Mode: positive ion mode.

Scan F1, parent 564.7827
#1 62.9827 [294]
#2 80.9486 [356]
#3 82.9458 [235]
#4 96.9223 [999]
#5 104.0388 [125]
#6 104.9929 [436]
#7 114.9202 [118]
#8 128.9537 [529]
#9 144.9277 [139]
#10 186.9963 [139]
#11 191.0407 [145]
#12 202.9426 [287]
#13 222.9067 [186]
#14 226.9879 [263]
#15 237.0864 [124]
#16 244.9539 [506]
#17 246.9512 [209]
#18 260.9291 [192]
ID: Likely inorganic or metal-containing ion. The spectrum may be mixed. RT = 0.3 min

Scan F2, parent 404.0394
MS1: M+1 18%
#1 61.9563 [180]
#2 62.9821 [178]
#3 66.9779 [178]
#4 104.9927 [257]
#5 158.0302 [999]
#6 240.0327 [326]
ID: Tentative formulas, best first: C13H14N3O10S+, score 0.19. RT = 0.4 min

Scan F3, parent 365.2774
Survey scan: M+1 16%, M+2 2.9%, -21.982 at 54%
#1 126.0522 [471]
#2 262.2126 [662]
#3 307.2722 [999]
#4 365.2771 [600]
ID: Tentatively Lauramidopropyl betaine, CCCCCCCCCCCC(=O)NCCC[N+](C)(C)CC(=O)[O-] or a related isomer (C19H38N2O3, [M+Na]+). This spectrum alone may not be enough to confirm it. RT = 0.5 min.
Possible structures for C19H38N2O3 [M+Na]+ (probability): Lauramidopropyl betaine, CCCCCCCCCCCC(=O)NCCC[N+](C)(C)CC(=O)[O-]: 59% | not listed: 41%
Assigned peaks: 126.0522: C4H9NNaO2+ | 307.2722: C17H36N2NaO+ (C2H2O2 lost) | 365.2771: C19H38N2NaO3+ (precursor)

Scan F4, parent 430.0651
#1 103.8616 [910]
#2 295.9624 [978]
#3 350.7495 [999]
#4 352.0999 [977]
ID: Likely inorganic or metal-containing ion. RT = 1.2 min

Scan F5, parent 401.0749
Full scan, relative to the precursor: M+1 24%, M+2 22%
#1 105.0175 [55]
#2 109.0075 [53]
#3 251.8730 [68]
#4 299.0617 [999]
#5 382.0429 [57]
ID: Likely siloxane background ion. This scan alone may not settle the call. RT = 1.3 min

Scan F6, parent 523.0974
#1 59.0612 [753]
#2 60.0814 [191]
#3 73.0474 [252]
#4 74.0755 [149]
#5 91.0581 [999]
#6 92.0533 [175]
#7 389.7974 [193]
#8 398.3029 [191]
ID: No confident match or formula. The spectrum may be mixed. RT = 1.7 min

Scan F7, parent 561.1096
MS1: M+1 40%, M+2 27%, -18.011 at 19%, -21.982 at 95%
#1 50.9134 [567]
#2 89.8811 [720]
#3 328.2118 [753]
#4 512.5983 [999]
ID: Likely inorganic or metal-containing ion. RT = 1.8 min

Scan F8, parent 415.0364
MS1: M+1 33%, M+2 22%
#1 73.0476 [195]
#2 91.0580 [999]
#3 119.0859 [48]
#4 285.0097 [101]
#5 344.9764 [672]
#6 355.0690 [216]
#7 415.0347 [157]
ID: Tentative formulas, best first: C13H19O11S2+, score 0.89. The first would be C13H18O11S2 as [M+H]+. If C13H19O11S2+: assigned ions: 355.0690 C12H19O10S+, 344.9764 C12H9O8S2+, 285.0097 C8H13O7S2+, 119.0859 C9H11+, 91.0580 C4H11S+. RT = 2.3 min

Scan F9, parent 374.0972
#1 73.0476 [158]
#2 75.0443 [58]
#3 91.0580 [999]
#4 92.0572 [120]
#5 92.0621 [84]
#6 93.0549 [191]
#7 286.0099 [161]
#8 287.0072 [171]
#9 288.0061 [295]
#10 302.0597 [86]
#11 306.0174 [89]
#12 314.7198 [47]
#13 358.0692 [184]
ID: Tentative formulas, best first: C15H18F2N3O4S+, score 0.60. The first would be C15H17F2N3O4S as [M+H]+. If C15H18F2N3O4S+: assigned ions: 358.0692 C14H14F2N3O4S+, 286.0099 C10H6F2N3O3S+, 93.0549 C3H9O3+, 91.0580 C4H11S+, 75.0443 C3H7O2+. RT = 2.3 min

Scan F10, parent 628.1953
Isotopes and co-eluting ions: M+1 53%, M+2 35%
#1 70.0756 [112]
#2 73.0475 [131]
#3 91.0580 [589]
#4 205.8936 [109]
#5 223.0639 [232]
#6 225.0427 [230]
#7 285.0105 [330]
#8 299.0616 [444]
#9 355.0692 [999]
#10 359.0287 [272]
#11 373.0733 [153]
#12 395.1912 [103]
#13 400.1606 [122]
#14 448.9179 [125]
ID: Likely siloxane background ion. RT = 3.5 min

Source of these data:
Species: Homo sapiens
MS platform: Thermo Scientific Q Exactive Orbitrap
Run details: clinical group: secondary progressive multiple sclerosis; treatment: intracerebroventricular transplantation of allogeneic neural stem cells; time: 6 months after transplantation; method: lipidomics positive mode; material: cerebrospinal fluid; time group: FU6
Project: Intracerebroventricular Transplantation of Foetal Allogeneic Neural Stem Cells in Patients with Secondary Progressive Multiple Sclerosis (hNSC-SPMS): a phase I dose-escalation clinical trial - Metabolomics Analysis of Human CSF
